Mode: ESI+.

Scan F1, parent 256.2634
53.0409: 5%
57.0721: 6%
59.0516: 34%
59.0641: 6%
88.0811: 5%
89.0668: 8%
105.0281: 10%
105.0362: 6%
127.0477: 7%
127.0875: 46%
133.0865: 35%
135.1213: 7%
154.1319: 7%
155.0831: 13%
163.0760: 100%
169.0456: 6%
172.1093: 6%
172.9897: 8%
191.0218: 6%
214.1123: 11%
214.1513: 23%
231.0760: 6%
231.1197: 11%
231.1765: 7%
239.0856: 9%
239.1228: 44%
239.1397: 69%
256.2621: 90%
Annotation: Best ion formula, uncertain: C16H34NO+. Much of the strong signal is not assigned to this ion. Elutes at 0.1 min.

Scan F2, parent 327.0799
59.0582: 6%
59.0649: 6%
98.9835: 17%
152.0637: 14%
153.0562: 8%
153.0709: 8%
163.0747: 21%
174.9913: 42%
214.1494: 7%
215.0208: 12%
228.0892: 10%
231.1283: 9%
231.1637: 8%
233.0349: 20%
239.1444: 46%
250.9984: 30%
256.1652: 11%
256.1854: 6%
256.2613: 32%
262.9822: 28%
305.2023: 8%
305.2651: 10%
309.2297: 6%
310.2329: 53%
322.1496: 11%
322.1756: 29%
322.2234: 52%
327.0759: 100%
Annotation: No annotation. Elutes at 0.1 min.

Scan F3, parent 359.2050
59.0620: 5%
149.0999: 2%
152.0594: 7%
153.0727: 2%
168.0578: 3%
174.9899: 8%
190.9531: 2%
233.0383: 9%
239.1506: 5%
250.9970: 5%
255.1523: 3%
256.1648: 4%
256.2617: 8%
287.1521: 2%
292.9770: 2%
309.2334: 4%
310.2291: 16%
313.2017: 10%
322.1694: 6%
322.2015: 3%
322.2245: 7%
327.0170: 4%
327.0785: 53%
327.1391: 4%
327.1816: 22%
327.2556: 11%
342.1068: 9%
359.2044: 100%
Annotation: Best ion formula, uncertain: C16H32NaO7+. Another ion of the same compound would help confirm this. Much of the strong signal is not assigned to this ion. Elutes at 0.1 min.

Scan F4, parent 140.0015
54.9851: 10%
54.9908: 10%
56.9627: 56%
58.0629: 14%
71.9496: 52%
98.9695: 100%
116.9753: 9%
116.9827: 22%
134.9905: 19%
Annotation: Reads as inorganic or metal-containing ion. Estimated probability 0.80. Elutes at 0.1 min.

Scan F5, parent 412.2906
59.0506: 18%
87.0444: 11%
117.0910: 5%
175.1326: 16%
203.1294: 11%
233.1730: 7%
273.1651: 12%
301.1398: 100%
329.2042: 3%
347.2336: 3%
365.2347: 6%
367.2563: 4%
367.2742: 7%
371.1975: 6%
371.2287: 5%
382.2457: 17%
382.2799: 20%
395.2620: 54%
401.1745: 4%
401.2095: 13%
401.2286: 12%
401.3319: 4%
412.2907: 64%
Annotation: Losses from the precursor: CH2O to 382.2799. Low-mass fragments fit 117.0910 C6H13O2+, 87.0444 C4H7O2+. Elutes at 0.1 min.

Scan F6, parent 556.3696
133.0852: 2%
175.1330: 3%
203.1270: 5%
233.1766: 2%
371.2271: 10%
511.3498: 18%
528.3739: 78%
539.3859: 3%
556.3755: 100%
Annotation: Losses from the precursor: CO to 528.3739, CH3NO to 511.3498. Elutes at 0.2 min.

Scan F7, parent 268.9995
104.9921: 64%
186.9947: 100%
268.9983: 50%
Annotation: Reads as salt cluster ion (C6H9O6Na4+). A better scan would help confirm this. Estimated probability 0.95. Elutes at 0.4 min.

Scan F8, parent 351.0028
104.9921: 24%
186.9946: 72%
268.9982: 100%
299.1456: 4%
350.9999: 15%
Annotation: Reads as salt cluster ion (C8H12O8Na5+). Estimated probability 0.88. Elutes at 0.4 min.

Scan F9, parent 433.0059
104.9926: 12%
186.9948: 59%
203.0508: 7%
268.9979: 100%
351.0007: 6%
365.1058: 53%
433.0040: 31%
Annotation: Reads as salt cluster ion (C10H15O10Na6+). Estimated probability 0.83. Elutes at 0.4 min.

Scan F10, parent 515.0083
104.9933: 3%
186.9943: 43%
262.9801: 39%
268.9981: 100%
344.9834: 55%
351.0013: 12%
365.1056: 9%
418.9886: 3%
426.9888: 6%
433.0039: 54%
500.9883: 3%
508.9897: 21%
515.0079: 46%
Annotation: Reads as salt cluster ion (C12H18O12Na7+). A better scan would help confirm this. Estimated probability 0.90. Elutes at 0.4 min.

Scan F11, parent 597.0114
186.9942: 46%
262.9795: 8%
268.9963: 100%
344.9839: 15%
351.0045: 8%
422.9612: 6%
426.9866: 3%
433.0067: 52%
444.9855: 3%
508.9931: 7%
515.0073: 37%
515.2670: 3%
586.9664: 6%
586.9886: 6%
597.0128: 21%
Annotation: Reads as salt cluster ion (C14H21O14Na8+). Estimated probability 0.87. Elutes at 0.4 min.

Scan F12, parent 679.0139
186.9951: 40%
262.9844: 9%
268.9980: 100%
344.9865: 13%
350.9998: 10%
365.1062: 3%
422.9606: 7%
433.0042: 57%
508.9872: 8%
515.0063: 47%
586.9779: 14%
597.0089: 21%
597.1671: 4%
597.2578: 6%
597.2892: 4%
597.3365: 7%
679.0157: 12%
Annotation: Reads as salt cluster ion (C16H24O16Na9+). Estimated probability 0.87. Elutes at 0.4 min.

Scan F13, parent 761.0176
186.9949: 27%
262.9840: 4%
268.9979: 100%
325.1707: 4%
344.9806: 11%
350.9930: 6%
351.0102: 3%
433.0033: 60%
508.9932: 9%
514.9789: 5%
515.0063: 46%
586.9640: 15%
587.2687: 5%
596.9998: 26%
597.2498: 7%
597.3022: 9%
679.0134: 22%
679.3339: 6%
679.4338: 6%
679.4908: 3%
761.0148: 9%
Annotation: Reads as salt cluster ion (C18H27O18Na10+). A better scan would help confirm this. Estimated probability 0.85. Elutes at 0.4 min.

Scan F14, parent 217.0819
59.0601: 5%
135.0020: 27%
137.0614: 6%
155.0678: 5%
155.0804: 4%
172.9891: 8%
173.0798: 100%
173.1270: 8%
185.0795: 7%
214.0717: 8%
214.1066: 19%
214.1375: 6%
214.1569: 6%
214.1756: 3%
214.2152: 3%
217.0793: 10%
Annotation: Best ion formula, uncertain: C8H13N2O5+. This spectrum alone may not be enough to confirm it. Elutes at 0.4 min.

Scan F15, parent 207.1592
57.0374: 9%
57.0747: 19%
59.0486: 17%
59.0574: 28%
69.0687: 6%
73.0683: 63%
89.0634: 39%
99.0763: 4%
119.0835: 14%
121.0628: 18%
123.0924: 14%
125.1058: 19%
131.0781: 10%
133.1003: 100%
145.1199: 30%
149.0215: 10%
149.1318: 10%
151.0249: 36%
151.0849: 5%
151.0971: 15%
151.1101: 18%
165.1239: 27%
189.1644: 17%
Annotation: Best ion formula, uncertain: C10H23O4+. This spectrum alone may not be enough to confirm it. Elutes at 0.5 min.

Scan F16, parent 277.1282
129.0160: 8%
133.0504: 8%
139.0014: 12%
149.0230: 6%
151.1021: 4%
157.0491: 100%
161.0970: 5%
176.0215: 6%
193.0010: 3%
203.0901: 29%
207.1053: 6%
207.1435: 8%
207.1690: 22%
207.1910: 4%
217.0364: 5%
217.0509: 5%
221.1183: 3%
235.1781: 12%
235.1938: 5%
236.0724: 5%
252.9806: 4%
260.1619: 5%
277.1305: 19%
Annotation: [M+H]+ of C12H20O7; best candidate, uncertain: Triethyl citrate, CCOC(=O)CC(O)(CC(=O)OCC)C(=O)OCC. Likely class: Carboxylic acids and derivatives. Estimated probability 0.61. Elutes at 0.5 min.
Candidates for C12H20O7 [M+H]+, with the chance of each: Triethyl citrate, CCOC(=O)CC(O)(CC(=O)OCC)C(=O)OCC, p=0.61; something else, p=0.39
Peaks: 277.1305 precursor; 203.0901 C9H15O5+; 157.0491 C7H9O4+; 149.0230 C8H5O3+

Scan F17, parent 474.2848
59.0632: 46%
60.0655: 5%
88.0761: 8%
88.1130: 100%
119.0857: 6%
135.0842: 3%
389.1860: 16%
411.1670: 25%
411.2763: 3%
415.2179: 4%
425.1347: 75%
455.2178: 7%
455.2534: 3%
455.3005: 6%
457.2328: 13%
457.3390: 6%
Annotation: Low-mass fragments fit 119.0857 C9H11+, 88.0761 C4H10NO+. Elutes at 0.6 min.

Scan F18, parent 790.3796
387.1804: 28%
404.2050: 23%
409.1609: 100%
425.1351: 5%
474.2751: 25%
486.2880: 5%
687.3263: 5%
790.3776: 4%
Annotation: Composition C44H56NO12+; not identified further. Another ion of the same compound would help confirm this. Elutes at 0.6 min.

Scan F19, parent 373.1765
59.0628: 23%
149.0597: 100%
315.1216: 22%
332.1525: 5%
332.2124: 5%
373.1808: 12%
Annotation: Best ion formula, uncertain: C20H25N2O5+. Estimated probability 0.69. Elutes at 0.7 min.
Peaks: 315.1216 C18H19O5+; 149.0597 C9H9O2+

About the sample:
Species: Mus musculus
Material: lipid standards
Run type: standard
Method: QTOF positive mode
Dataset: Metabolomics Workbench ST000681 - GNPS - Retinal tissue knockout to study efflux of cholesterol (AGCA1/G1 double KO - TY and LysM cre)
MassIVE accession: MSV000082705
